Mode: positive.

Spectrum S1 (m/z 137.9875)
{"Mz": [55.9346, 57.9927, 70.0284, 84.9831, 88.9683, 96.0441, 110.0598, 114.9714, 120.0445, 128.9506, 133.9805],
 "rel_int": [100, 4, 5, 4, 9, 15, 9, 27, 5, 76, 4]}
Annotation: Likely inorganic or metal-containing ion. RT 3.4 min.

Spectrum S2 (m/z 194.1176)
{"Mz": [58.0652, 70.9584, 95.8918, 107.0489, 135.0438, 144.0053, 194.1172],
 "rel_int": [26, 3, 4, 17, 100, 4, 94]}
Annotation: Tentatively (4-carboxyphenyl)methyl-trimethylazanium, C[N+](C)(C)Cc1ccc(C(=O)O)cc1 (C11H16NO2, [M]+). RT 3.4 min.
Peak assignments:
- 194.1172 = precursor
- 135.0438 = C8H7O2+ loss of C3H9N
- 107.0489 = C7H7O+ loss of C4H9NO
- 58.0652 = C3H8N+
Ranked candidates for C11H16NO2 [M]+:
- (4-carboxyphenyl)methyl-trimethylazanium, C[N+](C)(C)Cc1ccc(C(=O)O)cc1: 0.58
- (3-carboxyphenyl)methyl-trimethylazanium, C[N+](C)(C)Cc1cccc(C(=O)O)c1: 0.06
- something else: 0.36

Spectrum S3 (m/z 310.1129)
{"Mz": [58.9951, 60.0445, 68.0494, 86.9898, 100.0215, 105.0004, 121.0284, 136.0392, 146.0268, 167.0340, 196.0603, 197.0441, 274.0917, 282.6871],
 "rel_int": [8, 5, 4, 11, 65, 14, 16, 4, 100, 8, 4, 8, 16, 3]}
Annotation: Composition C11H20NO9+; not identified further. This scan alone may not settle the call. Some main peaks are unassigned, so the spectrum may be mixed. RT 3.5 min.

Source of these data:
Source: Mus musculus
Instrument: Q Exactive
Study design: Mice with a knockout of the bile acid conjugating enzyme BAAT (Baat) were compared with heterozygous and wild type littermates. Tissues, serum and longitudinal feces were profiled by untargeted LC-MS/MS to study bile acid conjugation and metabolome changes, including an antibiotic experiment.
Sample: genotype: Baat knockout; extract: 70% methanol; material: feces
Data set: BAAT knockout mouse metabolome
MassIVE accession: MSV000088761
